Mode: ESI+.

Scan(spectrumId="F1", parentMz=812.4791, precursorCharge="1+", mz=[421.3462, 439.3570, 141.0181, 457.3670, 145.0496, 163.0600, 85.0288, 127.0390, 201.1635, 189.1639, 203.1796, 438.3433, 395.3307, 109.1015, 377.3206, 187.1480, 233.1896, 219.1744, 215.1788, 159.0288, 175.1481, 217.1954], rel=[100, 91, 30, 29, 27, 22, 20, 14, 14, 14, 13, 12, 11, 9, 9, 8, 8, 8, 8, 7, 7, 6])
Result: Tentatively CC1(C)CCC2(C(=O)O)CCC3(C)C(=CCC4C5(C)CCC(OC6OC(CO)C(O)C(O)C6OC6OC(C(=O)O)C(O)C(O)C6O)C(C)(C)C5CCC43C)C2C1 or a related isomer (C42H66O14, [M+NH4]+). Confidence 0.51. Observed at 6.9 min.
Annotated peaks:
- 457.3670: C30H49O3+
- 439.3570: C30H47O2+
- 438.3433: C22H48NO7+
- 421.3462: C30H45O+
- 395.3307: C28H43O+
- 377.3206: C28H41+
- 233.1896: C16H25O+
- 219.1744: C15H23O+
- 217.1954: C16H25+
- 203.1796: C15H23+
- 201.1635: C15H21+
- 189.1639: C14H21+
- 187.1480: C14H19+
- 175.1481: C13H19+
- 163.0600: C6H11O5+
- 159.0288: C6H7O5+
- 145.0496: C6H9O4+
- 141.0181: C6H5O4+
- 127.0390: C6H7O3+
- 109.1015: C8H13+
- 85.0288: C4H5O2+

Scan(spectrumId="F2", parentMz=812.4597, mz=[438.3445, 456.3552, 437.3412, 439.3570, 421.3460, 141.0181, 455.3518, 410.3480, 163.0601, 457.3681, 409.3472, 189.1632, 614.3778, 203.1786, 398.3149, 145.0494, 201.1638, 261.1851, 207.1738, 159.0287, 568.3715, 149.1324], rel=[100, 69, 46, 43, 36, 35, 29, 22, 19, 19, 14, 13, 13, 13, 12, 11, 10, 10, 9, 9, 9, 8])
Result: By mass alone: 149.1324 C11H17+. No formula scored well. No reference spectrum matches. Observed at 6.9 min.

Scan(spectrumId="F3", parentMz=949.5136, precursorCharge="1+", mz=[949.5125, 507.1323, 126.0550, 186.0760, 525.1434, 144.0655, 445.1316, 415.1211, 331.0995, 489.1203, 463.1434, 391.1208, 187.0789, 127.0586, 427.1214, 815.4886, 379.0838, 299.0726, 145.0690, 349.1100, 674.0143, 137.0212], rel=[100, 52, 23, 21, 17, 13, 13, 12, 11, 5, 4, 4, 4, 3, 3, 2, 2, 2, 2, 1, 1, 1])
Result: Tentatively CC1OC(OC2C(OC3C(OC4CCC5(C)C(CCC6(C)C5CC=C5C7CC(C)(C)CC(O)C7(C)CCC56C)C4(C)C)OC(C(=O)O)C(O)C3O)OC(CO)C(O)C2O)C(O)C(O)C1O or a related isomer (C48H78O17, [M+Na]+). Likely class: Organooxygen compounds. Confidence 0.53. Observed at 6.9 min.
Candidates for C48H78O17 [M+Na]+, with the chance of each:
- CC1OC(OC2C(OC3C(OC4CCC5(C)C(CCC6(C)C5CC=C5C7CC(C)(C)CC(O)C7(C)CCC56C)C4(C)C)OC(C(=O)O)C(O)C3O)OC(CO)C(O)C2O)C(O)C(O)C1O, p=0.53
- something else, p=0.47
Annotated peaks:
- 949.5125: C48H78NaO17+ precursor
- 525.1434: C18H30NaO16+
- 507.1323: C18H28NaO15+
- 489.1203: C27H21O9+
- 463.1434: C17H28NaO13+
- 445.1316: C17H26NaO12+
- 427.1214: C17H24NaO11+
- 415.1211: C16H24NaO11+
- 391.1208: C14H24NaO11+
- 331.0995: C12H20NaO9+

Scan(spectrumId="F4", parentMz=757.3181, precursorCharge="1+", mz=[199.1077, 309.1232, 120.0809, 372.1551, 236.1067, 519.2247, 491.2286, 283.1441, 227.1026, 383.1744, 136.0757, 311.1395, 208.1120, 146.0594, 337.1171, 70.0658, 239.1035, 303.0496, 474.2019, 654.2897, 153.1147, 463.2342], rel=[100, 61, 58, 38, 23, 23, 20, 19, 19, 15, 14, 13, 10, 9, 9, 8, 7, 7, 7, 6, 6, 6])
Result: By mass alone: 136.0757 C8H10NO+, 120.0809 C8H10N+, 70.0658 C4H8N+. Often a marker: 120.0809 (phenylalanine immonium); isomers are possible. No formula scored well. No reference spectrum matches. Observed at 6.9 min.

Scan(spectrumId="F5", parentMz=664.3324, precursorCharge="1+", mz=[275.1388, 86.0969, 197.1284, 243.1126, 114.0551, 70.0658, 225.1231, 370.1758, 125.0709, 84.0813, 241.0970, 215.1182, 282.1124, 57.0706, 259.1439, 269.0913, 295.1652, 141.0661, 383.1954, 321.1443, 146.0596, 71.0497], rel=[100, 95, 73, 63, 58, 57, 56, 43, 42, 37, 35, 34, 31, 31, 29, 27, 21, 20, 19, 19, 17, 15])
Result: By mass alone: 141.0661 C6H9N2O2+, 114.0551 C5H8NO2+, 86.0969 C5H12N+, 84.0813 C5H10N+, 71.0497 C4H7O+, 70.0658 C4H8N+, 57.0706 C4H9+. Often a marker: 86.0969 (leucine or isoleucine immonium), 84.0813 (lysine or pipecolate immonium), 70.0658 (proline immonium); isomers are possible. No formula scored well. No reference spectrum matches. Observed at 6.9 min.

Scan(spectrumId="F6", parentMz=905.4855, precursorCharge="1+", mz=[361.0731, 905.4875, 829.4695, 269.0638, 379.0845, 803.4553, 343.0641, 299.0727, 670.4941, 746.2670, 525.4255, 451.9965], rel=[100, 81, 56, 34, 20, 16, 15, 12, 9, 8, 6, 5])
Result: C46H74NaO16+; most likely C46H74O16 as [M+Na]+. No structure assigned. Confidence 0.93. Observed at 7.1 min.
Annotated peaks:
- 905.4875: C46H74NaO16+ precursor
- 829.4695: C44H70NaO13+ (loss of C2H4O3)
- 803.4553: C42H68NaO13+
- 379.0845: C12H20NaO12+
- 343.0641: C12H16NaO10+
- 269.0638: C10H14NaO7+

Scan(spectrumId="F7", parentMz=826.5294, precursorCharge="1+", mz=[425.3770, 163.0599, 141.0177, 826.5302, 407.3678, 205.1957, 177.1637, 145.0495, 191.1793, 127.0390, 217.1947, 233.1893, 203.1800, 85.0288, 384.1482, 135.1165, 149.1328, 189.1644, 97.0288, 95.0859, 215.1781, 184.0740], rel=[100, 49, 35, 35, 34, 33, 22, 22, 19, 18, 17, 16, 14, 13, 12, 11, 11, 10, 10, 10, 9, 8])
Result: C44H76NO13+; most likely C44H72O13 as [M+NH4]+. No structure assigned. Confidence 0.75. Observed at 7.3 min.
Candidates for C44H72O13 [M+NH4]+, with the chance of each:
- CCOC(=O)C1OC(OC2CCC3(C)C(CCC4(C)C3CC=C3C5CC(C)(C)CC(O)C5(C)CCC34C)C2(C)C)C(OC2OC(CO)C(O)C(O)C2O)C(O)C1O, p=0.38
- something else, p=0.62
Annotated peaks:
- 826.5302: C44H76NO13+ precursor
- 407.3678: C30H47+
- 217.1947: C16H25+
- 205.1957: C15H25+
- 203.1800: C15H23+
- 191.1793: C14H23+
- 189.1644: C14H21+
- 177.1637: C13H21+
- 163.0599: C6H11O5+
- 149.1328: C11H17+
- 145.0495: C6H9O4+
- 141.0177: C6H5O4+
- 135.1165: C10H15+
- 127.0390: C6H7O3+
- 97.0288: C5H5O2+
- 95.0859: C7H11+
- 85.0288: C4H5O2+

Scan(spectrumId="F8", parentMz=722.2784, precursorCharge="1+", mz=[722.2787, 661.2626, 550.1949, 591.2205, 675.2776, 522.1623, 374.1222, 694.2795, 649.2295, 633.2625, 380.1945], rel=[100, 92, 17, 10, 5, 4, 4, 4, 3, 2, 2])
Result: C37H41N5NaO9+; most likely C37H41N5O9 as [M+Na]+. No structure assigned. Likely class: Carboxylic acids and derivatives. This ion alone may not settle the call. Confidence 0.89. Observed at 7.3 min.
Annotated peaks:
- 722.2787: C37H41N5NaO9+ precursor
- 661.2626: C36H38N4NaO7+ (loss of CH3NO2)

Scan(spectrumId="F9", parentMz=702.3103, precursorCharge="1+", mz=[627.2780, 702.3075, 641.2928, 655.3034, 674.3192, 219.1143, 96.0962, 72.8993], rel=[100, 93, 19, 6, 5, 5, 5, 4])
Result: No formula scored well. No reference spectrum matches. Observed at 7.3 min.

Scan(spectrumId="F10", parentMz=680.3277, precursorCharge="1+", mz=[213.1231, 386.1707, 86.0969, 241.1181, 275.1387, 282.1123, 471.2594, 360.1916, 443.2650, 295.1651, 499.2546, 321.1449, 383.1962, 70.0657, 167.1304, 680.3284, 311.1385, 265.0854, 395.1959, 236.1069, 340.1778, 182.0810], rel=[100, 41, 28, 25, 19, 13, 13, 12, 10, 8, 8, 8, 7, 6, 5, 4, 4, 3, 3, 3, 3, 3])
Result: By mass alone: 86.0969 C5H12N+, 70.0657 C4H8N+. Often a marker: 86.0969 (leucine or isoleucine immonium); isomers are possible. No formula scored well. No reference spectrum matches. Observed at 7.4 min.

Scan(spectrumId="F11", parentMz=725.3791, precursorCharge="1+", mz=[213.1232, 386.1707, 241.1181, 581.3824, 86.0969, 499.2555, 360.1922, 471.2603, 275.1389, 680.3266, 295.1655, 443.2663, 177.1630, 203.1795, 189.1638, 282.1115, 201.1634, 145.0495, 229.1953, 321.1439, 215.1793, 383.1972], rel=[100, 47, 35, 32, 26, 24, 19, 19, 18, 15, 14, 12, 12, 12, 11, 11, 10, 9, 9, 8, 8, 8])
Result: By mass alone: 86.0969 C5H12N+. Often a marker: 86.0969 (leucine or isoleucine immonium); isomers are possible. No formula scored well. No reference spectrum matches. Observed at 7.4 min.

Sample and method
Sample origin: Styphnolobium japonicum
MS platform: Orbitrap Fusion
Setting: botanical garden, adult live plants
Data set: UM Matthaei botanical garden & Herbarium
Keywords: Plant peptides
MassIVE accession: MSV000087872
